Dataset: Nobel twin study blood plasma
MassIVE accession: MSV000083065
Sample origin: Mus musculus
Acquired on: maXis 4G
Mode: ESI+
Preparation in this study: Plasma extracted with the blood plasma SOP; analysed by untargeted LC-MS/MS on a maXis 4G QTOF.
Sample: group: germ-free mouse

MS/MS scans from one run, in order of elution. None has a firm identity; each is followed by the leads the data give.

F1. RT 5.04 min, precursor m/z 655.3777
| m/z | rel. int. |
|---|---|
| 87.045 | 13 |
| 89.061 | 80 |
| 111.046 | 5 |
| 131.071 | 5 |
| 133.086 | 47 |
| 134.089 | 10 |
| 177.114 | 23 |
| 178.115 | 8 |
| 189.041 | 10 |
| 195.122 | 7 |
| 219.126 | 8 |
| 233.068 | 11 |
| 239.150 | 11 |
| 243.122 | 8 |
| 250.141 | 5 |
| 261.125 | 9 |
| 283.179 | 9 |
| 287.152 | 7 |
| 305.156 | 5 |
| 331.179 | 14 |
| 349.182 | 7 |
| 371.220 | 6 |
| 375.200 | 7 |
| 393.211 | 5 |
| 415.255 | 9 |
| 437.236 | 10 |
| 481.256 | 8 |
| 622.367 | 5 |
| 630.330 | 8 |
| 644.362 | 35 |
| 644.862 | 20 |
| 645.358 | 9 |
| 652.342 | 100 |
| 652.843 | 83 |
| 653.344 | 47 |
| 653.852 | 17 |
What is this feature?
No formula scored well. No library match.

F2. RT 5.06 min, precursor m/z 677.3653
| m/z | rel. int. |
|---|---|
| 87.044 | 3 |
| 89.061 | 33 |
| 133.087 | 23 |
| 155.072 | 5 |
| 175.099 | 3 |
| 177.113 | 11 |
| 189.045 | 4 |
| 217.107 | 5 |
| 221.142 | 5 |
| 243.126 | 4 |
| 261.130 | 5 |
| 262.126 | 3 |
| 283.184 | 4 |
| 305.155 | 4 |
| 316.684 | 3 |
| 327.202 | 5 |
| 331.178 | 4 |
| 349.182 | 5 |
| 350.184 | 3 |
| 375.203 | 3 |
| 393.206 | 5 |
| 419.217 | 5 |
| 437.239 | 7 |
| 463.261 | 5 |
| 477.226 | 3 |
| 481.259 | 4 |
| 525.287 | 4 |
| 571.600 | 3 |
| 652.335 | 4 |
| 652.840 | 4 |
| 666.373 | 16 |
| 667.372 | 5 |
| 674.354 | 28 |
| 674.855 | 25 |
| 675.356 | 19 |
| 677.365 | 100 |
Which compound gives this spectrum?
No formula scored well. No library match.

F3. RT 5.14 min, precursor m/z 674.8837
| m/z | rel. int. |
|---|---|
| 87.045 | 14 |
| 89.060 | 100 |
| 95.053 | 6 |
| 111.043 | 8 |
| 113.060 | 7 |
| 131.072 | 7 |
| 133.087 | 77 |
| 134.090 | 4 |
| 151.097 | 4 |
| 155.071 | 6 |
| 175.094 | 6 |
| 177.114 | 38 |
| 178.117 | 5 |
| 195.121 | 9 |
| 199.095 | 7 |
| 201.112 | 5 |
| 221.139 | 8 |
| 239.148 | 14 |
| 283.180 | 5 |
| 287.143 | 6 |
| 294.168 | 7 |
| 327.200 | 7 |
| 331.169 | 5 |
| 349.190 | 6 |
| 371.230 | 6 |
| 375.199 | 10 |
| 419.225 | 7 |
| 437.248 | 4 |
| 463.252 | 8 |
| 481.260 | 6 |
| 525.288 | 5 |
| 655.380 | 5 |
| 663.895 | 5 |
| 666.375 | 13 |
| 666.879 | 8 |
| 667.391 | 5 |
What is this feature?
No formula scored well. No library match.

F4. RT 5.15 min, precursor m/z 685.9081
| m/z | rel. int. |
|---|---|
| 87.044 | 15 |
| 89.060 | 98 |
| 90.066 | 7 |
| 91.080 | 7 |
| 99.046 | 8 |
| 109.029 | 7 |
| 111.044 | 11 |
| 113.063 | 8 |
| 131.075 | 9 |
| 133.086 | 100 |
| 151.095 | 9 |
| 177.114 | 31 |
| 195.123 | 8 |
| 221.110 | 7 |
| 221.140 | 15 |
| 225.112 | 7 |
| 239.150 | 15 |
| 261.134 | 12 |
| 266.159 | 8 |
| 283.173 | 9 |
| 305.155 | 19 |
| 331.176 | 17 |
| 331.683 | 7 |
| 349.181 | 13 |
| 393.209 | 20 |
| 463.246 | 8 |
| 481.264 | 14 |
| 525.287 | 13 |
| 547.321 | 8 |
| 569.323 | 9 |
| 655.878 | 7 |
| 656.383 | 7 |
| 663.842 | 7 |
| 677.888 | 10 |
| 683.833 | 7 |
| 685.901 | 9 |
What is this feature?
No formula scored well. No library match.

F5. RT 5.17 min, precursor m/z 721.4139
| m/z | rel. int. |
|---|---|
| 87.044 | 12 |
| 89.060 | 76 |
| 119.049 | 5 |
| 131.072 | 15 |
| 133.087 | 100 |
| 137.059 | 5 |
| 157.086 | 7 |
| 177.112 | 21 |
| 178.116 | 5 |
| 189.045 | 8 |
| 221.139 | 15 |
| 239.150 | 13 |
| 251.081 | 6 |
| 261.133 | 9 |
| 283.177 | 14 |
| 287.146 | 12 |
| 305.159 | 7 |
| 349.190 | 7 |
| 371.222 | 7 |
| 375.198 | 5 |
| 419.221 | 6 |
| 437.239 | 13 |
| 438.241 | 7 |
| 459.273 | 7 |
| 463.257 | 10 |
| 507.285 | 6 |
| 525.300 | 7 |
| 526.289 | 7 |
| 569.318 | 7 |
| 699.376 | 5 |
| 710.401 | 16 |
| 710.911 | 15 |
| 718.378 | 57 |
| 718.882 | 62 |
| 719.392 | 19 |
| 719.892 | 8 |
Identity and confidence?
No formula scored well. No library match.

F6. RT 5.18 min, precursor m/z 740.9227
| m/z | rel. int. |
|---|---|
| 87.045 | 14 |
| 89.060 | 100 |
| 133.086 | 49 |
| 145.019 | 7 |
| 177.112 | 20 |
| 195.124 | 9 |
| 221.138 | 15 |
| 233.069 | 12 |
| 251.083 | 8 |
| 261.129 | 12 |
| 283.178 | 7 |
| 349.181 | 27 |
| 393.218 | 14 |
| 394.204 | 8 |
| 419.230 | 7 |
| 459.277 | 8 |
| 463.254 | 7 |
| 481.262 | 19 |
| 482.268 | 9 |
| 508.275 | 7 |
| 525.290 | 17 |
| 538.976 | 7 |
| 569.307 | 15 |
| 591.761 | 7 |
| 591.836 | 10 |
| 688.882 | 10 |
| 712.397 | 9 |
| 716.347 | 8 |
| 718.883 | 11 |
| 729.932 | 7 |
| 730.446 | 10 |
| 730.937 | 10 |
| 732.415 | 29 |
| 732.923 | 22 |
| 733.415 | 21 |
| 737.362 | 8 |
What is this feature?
No formula scored well. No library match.

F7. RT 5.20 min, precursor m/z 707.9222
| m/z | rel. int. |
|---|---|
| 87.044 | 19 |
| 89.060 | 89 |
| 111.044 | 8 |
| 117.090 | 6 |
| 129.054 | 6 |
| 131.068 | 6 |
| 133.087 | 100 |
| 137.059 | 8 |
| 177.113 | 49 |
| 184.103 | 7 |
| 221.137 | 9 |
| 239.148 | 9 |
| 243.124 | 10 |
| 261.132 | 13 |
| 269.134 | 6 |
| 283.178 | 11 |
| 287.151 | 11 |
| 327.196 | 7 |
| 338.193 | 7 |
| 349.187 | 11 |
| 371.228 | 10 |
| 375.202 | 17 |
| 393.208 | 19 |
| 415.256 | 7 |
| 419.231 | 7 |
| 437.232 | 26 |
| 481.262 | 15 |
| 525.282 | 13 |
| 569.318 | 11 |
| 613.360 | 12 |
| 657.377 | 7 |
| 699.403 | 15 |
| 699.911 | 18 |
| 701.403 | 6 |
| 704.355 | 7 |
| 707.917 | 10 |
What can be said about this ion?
No formula scored well. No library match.

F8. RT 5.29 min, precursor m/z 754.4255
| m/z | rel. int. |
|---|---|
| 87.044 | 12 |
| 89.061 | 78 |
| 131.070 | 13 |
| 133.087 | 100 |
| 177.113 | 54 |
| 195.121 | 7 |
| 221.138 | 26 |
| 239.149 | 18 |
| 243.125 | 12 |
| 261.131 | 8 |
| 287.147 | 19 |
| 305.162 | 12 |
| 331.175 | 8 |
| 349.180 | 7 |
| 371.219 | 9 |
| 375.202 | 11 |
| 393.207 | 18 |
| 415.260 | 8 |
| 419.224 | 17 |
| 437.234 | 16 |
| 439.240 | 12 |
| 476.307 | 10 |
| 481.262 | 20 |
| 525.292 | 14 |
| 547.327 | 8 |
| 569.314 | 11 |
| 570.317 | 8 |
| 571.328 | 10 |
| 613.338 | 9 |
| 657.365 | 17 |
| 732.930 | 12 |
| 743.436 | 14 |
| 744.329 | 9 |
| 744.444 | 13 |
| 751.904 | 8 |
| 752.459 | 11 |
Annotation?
No formula scored well. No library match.

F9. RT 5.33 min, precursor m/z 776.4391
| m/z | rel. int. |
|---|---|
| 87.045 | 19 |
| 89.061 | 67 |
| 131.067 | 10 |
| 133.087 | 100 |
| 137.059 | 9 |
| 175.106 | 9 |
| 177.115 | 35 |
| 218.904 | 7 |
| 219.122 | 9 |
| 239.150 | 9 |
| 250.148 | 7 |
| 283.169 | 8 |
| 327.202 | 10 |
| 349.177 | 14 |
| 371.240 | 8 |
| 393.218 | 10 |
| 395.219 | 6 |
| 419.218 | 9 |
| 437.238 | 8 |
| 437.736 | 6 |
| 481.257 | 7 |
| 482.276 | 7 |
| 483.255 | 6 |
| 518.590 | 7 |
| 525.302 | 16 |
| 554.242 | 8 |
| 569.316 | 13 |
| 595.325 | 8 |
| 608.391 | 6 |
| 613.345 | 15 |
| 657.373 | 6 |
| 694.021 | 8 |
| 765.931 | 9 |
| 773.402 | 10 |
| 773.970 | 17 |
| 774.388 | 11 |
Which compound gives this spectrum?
No formula scored well. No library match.

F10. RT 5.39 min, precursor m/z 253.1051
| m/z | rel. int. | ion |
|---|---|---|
| 93.072 | 8 |  |
| 95.087 | 8 | C7H11+ |
| 97.067 | 6 |  |
| 97.104 | 6 |  |
| 111.081 | 7 | C7H11O+ |
| 113.962 | 6 |  |
| 121.065 | 27 | C8H9O+ |
| 123.013 | 7 |  |
| 123.042 | 96 | C5H8NaO2+ |
| 123.082 | 7 | C8H11O+ |
| 125.022 | 7 | C4H6NaO3+ |
| 131.001 | 6 |  |
| 137.061 | 69 | C8H9O2+ |
| 153.975 | 6 |  |
| 157.024 | 8 |  |
| 164.080 | 15 |  |
| 165.052 | 11 |  |
| 165.091 | 10 |  |
| 174.093 | 6 |  |
| 179.068 | 49 | C8H12NaO3+ (C3H6O2 lost) |
| 180.069 | 6 |  |
| 186.020 | 7 |  |
| 190.091 | 10 |  |
| 197.015 | 6 |  |
| 200.004 | 6 |  |
| 205.006 | 8 |  |
| 209.001 | 6 |  |
| 209.036 | 6 |  |
| 210.977 | 11 |  |
| 219.954 | 6 |  |
| 232.105 | 9 |  |
| 239.096 | 7 |  |
| 243.161 | 10 |  |
| 243.856 | 7 |  |
| 246.981 | 7 |  |
| 253.106 | 100 | C11H18NaO5+ precursor |
Best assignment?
Ion formula probably C11H18NaO5+. This spectrum alone may not be enough to confirm it.

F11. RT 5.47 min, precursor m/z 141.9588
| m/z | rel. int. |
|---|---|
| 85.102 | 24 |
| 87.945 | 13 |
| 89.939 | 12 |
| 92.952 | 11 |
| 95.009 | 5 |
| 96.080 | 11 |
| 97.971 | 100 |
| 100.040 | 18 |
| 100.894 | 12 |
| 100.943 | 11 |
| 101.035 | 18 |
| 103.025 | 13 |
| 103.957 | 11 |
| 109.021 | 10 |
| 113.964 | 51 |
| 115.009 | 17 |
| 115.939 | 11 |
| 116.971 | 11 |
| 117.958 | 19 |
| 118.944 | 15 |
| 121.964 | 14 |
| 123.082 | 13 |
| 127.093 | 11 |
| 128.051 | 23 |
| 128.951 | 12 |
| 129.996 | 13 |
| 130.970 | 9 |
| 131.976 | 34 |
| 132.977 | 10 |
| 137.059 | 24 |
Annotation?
Precursor loses CO to 113.964. No formula scored well. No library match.

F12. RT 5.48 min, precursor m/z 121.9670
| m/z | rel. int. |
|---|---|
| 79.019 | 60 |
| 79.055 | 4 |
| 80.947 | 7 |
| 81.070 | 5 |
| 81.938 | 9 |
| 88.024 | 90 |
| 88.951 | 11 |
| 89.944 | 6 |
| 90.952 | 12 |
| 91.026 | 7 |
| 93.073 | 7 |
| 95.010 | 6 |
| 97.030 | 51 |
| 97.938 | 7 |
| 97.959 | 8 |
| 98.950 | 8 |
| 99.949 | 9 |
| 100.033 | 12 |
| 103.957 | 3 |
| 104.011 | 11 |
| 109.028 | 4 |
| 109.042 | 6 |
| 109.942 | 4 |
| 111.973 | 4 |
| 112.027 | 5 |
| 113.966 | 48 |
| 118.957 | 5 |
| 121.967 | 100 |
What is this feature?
Reads as inorganic or metal-containing ion. This scan alone may not settle the call.

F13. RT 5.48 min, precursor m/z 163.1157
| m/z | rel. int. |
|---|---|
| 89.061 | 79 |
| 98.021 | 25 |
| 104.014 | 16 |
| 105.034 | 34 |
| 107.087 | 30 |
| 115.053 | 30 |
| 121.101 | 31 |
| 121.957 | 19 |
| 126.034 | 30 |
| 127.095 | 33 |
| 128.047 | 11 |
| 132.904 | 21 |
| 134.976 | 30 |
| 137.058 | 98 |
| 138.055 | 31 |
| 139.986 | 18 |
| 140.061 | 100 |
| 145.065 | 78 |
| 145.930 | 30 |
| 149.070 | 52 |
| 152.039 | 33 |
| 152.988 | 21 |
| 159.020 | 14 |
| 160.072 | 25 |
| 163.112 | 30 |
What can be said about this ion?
Precursor loses 2 H2O to 127.095. No formula scored well. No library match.

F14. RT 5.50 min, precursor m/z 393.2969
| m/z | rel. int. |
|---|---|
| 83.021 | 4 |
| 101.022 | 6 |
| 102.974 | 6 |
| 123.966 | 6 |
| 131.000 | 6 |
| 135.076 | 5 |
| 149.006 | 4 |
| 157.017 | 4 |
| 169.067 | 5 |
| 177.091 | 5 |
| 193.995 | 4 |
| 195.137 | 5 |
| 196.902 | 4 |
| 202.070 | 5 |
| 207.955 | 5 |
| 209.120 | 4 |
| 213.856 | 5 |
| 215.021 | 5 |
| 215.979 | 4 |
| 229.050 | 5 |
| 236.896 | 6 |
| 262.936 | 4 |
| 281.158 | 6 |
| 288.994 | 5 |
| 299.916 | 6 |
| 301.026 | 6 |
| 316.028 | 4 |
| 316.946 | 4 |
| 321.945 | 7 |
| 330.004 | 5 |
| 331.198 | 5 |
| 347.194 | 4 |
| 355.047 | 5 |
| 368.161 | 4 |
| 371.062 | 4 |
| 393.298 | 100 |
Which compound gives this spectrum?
Ion formula probably C22H42NaO4+. Another ion of the same compound would help confirm this.

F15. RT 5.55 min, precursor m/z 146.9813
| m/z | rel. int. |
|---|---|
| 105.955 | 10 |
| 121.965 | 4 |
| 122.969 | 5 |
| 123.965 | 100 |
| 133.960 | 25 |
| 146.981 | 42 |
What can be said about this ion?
Reads as inorganic or metal-containing ion.

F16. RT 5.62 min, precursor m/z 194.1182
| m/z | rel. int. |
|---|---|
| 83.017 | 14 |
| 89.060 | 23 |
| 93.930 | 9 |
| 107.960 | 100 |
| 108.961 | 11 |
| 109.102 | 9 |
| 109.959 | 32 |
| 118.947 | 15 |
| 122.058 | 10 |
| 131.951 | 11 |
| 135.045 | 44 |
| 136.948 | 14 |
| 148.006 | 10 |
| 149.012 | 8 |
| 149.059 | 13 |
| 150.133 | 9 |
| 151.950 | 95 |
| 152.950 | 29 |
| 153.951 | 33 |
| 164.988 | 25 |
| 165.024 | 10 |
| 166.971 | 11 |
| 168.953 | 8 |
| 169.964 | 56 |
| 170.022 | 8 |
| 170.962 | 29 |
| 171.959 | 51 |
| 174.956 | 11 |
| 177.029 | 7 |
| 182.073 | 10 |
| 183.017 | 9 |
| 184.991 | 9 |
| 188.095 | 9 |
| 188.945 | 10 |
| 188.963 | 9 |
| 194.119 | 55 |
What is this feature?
Reads as inorganic or metal-containing ion.
